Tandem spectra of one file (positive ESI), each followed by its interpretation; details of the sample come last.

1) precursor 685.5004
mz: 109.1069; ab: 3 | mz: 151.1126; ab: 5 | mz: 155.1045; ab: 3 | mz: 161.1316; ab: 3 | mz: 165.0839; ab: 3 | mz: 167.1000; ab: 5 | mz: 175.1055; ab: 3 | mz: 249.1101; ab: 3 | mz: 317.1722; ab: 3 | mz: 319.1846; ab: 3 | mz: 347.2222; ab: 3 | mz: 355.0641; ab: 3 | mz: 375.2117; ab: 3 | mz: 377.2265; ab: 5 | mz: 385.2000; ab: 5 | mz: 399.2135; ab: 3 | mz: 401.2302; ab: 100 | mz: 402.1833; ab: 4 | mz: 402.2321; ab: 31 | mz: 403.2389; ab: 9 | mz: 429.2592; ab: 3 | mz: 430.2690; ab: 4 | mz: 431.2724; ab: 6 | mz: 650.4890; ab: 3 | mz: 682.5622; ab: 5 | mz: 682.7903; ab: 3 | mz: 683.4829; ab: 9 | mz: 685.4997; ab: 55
Tentative composition C40H70NaO7+. Confidence 0.64. RT 9.4 min.
Peak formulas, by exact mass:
- 685.4997: precursor
- 401.2302: C22H34NaO5+
- 385.2000: C21H30NaO5+
- 151.1126: C10H15O+

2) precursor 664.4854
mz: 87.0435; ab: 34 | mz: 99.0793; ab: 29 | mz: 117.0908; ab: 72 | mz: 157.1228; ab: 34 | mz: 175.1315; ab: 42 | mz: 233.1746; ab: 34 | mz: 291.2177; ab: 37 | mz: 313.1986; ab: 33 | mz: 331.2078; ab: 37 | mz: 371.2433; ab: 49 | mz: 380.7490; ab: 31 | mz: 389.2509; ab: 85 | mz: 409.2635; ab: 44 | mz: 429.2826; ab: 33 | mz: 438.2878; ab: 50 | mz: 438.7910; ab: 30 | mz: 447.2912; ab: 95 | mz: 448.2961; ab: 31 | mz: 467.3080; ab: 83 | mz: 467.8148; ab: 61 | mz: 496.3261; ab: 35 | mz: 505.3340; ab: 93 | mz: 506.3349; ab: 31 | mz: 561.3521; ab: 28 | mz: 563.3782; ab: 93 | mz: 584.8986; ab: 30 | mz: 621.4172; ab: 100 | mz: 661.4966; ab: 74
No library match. Formula: undetermined. Low-mass fragments fit 157.1228 C9H17O2+, 87.0435 C4H7O2+. RT 9.5 min.

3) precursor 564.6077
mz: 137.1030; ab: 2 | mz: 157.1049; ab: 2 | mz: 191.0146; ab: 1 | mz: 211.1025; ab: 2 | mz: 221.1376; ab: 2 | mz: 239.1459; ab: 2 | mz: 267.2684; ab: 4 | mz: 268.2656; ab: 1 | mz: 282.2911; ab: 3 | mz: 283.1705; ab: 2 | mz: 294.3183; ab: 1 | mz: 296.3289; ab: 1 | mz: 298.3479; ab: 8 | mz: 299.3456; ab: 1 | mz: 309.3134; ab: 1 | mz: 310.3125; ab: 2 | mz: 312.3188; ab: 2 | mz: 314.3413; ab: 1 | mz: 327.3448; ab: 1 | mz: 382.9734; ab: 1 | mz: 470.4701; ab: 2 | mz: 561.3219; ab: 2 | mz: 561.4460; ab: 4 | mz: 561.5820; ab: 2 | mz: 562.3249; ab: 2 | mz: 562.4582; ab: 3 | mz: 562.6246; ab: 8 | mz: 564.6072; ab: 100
Tentative composition C38H78NO+. RT 9.6 min.

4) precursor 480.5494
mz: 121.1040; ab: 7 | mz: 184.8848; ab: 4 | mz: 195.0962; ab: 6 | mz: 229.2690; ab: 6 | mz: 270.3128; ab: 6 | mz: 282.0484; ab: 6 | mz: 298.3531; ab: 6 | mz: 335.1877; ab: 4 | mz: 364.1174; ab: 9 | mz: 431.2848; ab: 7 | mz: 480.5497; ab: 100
Tentative composition C33H70N+. RT 9.6 min.

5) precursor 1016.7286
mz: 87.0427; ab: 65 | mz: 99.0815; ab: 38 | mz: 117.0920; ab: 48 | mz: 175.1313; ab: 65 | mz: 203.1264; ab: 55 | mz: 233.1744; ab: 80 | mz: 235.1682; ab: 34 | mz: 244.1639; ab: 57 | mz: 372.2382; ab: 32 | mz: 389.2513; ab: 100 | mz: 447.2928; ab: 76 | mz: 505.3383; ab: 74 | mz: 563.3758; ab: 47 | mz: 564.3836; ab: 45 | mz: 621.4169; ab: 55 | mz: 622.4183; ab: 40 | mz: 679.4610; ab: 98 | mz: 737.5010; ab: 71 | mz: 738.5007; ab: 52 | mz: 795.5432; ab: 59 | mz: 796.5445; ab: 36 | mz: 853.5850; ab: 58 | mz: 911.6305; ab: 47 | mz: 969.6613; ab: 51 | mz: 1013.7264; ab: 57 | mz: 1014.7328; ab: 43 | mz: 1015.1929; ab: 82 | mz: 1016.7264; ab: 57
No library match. Formula: undetermined. Low-mass fragments fit 117.0920 C6H13O2+, 99.0815 C6H11O+. RT 9.8 min.

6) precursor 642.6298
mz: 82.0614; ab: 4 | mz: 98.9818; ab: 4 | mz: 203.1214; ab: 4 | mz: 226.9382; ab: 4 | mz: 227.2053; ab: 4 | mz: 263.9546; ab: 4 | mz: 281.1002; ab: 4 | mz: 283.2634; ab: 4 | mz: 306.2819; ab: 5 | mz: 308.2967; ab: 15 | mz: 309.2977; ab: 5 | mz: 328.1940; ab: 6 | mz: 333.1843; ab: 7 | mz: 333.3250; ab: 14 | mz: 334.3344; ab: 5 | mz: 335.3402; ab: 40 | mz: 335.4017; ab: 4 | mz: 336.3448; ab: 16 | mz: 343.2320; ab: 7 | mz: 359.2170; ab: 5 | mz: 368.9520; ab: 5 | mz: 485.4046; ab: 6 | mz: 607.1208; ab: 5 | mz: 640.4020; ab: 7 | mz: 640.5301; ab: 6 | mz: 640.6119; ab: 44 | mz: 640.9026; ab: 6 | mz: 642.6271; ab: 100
Tentative composition C42H80N3O+. RT 9.8 min.

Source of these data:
Organism or sample type: Homo sapiens
Mass spectrometer: maXis
Preparation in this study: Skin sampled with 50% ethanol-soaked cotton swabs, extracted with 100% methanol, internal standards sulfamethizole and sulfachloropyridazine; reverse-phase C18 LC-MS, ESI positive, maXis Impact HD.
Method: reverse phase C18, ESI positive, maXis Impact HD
Extract: methanol 100%
Time: lab visit
Clinical group: transplant recipients, chronic illness
Treatment: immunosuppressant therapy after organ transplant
Material: hand skin swab
Side: Left
Study: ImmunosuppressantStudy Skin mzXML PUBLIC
